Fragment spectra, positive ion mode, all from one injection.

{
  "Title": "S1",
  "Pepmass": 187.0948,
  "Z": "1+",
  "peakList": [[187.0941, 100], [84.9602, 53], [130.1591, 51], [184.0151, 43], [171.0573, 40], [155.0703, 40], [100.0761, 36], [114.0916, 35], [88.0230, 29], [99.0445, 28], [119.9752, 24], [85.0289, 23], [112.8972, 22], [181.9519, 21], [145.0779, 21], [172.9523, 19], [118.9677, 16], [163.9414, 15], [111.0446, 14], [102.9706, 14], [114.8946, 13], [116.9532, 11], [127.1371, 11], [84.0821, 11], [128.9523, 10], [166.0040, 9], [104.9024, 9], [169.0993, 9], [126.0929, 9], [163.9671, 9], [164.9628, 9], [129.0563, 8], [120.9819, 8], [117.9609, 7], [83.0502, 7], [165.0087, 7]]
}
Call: Small ions: 84.0821 C5H10N+. Formula: undetermined. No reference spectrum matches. Elutes at 19 s.

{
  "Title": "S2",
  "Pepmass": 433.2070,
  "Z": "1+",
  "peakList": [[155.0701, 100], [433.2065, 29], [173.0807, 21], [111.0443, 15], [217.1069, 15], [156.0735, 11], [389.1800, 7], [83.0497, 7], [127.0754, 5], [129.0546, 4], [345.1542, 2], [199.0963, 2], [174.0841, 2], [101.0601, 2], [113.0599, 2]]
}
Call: [M+H]+ of C20H32O10; best candidate, uncertain: 1,4,7,14,17,20-hexaoxacyclohexacosane-8,13,21,26-tetrone, O=C1CCCCC(=O)OCCOCCOC(=O)CCCCC(=O)OCCOCCO1. Class: Carboxylic acids and derivatives. Elutes at 19 s.
Fragment ions: 83.0497 C5H7O+ | 111.0443 C6H7O2+ | 127.0754 C7H11O2+ | 129.0546 C6H9O3+ | 173.0807 C8H13O4+ | 217.1069 C10H17O5+ | 389.1800 C18H29O9+ (loss of C2H4O) | 433.2065 precursor
Candidates for C20H32O10 [M+H]+, with the chance of each: 1,4,7,14,17,20-hexaoxacyclohexacosane-8,13,21,26-tetrone, O=C1CCCCC(=O)OCCOCCOC(=O)CCCCC(=O)OCCOCCO1 (0.67) | other (0.33)

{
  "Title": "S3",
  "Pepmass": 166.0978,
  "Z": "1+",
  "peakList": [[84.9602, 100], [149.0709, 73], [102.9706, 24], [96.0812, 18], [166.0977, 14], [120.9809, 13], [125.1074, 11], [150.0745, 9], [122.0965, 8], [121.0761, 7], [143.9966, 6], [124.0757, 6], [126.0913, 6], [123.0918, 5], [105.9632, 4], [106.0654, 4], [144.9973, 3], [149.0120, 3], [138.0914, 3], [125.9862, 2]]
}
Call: Likely formula C8H11N3O ([M+H]+, ion C8H12N3O+). Some main peaks are unassigned, so the spectrum may be mixed. Elutes at 20 s.

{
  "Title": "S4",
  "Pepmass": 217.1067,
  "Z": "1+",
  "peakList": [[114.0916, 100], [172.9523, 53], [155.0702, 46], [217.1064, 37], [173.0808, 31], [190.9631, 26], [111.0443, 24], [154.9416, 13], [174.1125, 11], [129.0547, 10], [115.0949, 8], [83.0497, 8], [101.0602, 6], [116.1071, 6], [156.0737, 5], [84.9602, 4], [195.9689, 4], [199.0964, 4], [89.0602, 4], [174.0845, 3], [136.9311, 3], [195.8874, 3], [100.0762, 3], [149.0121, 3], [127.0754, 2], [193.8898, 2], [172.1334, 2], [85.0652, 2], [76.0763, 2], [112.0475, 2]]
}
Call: Ion formula probably C10H17O5+. Possibly formed in the source. Some main peaks are unassigned, so the spectrum may be mixed. Elutes at 20 s.

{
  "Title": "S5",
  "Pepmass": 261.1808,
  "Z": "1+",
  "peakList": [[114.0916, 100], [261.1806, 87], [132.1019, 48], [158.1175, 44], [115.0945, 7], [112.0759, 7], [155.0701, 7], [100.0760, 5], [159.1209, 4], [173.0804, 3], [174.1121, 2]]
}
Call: Ion formula probably C12H25N2O4+. Elutes at 23 s.
Fragment ions: 100.0760 C5H10NO+ | 112.0759 C6H10NO+ | 114.0916 C6H12NO+ | 132.1019 C6H14NO2+ | 158.1175 C8H16NO2+ | 261.1806 precursor

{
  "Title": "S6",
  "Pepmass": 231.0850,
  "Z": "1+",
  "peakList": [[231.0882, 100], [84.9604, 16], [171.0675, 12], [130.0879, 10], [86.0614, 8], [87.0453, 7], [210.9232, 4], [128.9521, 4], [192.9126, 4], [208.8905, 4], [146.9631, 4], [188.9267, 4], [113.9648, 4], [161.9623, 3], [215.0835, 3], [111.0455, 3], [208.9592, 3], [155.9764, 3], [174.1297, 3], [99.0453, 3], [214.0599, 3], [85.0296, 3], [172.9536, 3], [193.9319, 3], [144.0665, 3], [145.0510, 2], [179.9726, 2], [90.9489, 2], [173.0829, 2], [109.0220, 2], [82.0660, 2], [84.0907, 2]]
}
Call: Ion formula probably C9H12N4NaO2+. Another ion of the same compound would help confirm this. Elutes at 24 s.

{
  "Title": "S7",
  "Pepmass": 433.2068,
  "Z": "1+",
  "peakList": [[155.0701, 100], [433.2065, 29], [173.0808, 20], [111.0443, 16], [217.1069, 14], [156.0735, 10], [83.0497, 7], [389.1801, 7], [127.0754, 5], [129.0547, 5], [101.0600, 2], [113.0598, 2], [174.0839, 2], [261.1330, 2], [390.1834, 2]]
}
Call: [M+H]+ of C20H32O10; best candidate, uncertain: 1,4,7,14,17,20-hexaoxacyclohexacosane-8,13,21,26-tetrone, O=C1CCCCC(=O)OCCOCCOC(=O)CCCCC(=O)OCCOCCO1. Class: Carboxylic acids and derivatives. Elutes at 24 s.
Fragment ions: 83.0497 C5H7O+ | 111.0443 C6H7O2+ | 127.0754 C7H11O2+ | 129.0547 C6H9O3+ | 173.0808 C8H13O4+ | 217.1069 C10H17O5+ | 389.1801 C18H29O9+ (loss of C2H4O) | 433.2065 precursor
Candidates for C20H32O10 [M+H]+, with the chance of each: 1,4,7,14,17,20-hexaoxacyclohexacosane-8,13,21,26-tetrone, O=C1CCCCC(=O)OCCOCCOC(=O)CCCCC(=O)OCCOCCO1 (0.67) | other (0.33)

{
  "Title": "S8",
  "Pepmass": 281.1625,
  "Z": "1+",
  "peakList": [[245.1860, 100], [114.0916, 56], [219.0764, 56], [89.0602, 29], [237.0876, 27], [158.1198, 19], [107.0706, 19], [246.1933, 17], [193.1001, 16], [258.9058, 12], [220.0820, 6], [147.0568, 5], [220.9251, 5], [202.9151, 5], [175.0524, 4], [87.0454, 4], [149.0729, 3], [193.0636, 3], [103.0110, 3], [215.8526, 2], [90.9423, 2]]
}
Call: Mass differences fit HCl to 245.1860. Small ions: 107.0706 C4H11O3+, 89.0602 C4H9O2+. Formula: undetermined. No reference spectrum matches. Elutes at 25 s.

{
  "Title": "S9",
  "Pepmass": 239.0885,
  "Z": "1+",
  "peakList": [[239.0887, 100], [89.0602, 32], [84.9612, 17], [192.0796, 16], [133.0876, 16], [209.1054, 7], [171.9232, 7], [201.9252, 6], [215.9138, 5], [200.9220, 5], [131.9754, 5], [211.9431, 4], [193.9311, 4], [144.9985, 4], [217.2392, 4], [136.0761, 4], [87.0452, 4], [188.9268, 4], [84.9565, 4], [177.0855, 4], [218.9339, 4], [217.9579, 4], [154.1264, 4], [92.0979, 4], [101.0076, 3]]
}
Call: Ion formula C10H16NaO5+; adduct and structure open. Another ion of the same compound would help confirm this. Elutes at 26 s.

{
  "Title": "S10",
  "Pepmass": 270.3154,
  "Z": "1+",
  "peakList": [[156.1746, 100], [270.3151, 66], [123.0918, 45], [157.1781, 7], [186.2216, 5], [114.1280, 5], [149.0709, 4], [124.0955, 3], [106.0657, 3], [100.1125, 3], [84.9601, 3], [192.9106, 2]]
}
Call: Ion formula probably C18H40N+. Elutes at 27 s.
Fragment ions: 114.1280 C7H16N+ | 156.1746 C10H22N+ | 186.2216 C12H28N+ (loss of C6H12) | 270.3151 precursor
Candidates for C18H40N [M]+, with the chance of each: dihexyl(dipropyl)azanium, CCCCCC[N+](CCC)(CCC)CCCCCC (0.27) | other (0.73)

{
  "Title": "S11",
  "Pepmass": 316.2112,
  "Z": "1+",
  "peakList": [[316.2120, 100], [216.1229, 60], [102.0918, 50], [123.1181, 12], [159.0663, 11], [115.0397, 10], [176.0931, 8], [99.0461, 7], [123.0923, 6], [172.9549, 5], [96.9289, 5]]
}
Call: [M+H]+ of C16H29NO5; best candidate, uncertain: COC(=O)CCC(=O)OCCN1C(C)(C)CC(O)CC1(C)C. Class: Fatty Acyls. Elutes at 27 s.
Fragment ions: 102.0918 C5H12NO+ | 115.0397 C5H7O3+ | 123.1181 C9H15+ | 159.0663 C7H11O4+ | 176.0931 C7H14NO4+ | 216.1229 C10H18NO4+ | 316.2120 precursor
Candidates for C16H29NO5 [M+H]+, with the chance of each: COC(=O)CCC(=O)OCCN1C(C)(C)CC(O)CC1(C)C (0.61) | C=C(CC(=O)OC)OOCCN1C(C)(C)CC(O)CC1(C)C (0.07) | COC(=O)CCC(=O)OCCN1C(C)(C)CCC(O)C1(C)C (0.05) | other (0.27)

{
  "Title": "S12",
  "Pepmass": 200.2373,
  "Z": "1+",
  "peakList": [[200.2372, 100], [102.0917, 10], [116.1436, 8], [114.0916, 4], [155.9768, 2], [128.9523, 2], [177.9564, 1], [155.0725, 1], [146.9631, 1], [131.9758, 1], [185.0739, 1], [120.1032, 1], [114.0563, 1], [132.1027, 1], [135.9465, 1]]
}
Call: Ion formula C13H30N+; adduct and structure open. A better scan would help confirm this. Elutes at 28 s.

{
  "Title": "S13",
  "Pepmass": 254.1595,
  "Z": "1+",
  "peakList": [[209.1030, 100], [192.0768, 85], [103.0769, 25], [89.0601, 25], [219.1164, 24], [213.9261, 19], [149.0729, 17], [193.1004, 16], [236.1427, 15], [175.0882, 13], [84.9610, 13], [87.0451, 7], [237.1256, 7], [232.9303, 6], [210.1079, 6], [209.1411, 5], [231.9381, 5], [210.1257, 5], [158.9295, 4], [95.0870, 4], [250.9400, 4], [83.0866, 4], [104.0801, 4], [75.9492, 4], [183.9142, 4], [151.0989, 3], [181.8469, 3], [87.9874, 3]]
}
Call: Mass differences fit C2H7N to 209.1030. Small ions: 103.0769 C5H11O2+, 89.0601 C4H9O2+. Formula: undetermined. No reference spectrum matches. Elutes at 28 s.

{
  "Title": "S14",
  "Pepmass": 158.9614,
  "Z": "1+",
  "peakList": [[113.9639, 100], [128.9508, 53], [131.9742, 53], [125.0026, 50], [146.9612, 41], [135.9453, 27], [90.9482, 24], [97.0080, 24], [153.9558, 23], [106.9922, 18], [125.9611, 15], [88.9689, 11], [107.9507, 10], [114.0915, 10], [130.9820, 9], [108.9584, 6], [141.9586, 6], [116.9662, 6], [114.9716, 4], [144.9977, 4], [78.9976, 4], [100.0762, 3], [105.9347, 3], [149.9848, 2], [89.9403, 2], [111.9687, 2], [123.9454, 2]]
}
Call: Reads as inorganic or metal-containing ion. Elutes at 29 s.

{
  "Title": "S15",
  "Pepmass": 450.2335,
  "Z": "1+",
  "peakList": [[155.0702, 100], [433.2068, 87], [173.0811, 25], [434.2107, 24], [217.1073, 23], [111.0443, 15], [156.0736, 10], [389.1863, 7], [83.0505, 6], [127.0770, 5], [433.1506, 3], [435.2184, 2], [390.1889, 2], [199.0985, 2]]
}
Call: Likely 1,4,7,14,17,20-hexaoxacyclohexacosane-8,13,21,26-tetrone, O=C1CCCCC(=O)OCCOCCOC(=O)CCCCC(=O)OCCOCCO1 (C20H32O10, [M+NH4]+). Class: Carboxylic acids and derivatives. Elutes at 29 s.
Fragment ions: 83.0505 C5H7O+ | 111.0443 C6H7O2+ | 127.0770 C7H11O2+ | 173.0811 C8H13O4+ | 217.1073 C10H17O5+ | 433.2068 C20H33O10+ (loss of NH3)
Candidates for C20H32O10 [M+NH4]+, with the chance of each: 1,4,7,14,17,20-hexaoxacyclohexacosane-8,13,21,26-tetrone, O=C1CCCCC(=O)OCCOCCOC(=O)CCCCC(=O)OCCOCCO1 (0.74) | other (0.26)

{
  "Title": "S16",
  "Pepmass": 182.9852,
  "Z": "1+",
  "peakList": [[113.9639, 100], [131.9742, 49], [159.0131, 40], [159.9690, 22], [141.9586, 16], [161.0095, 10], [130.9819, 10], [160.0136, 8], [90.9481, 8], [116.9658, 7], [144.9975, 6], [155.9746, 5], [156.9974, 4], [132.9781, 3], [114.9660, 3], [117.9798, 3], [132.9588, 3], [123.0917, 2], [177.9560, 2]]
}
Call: Reads as inorganic or metal-containing ion. Elutes at 29 s.

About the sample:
Organism: Homo sapiens
Acquired on: Q Exactive
Study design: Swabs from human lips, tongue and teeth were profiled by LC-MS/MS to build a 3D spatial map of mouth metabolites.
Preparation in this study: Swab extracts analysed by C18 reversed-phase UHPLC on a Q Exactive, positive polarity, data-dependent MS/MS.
Method: C18 RP-UHPLC, Q Exactive, positive mode
Material: mouth swab
Dataset: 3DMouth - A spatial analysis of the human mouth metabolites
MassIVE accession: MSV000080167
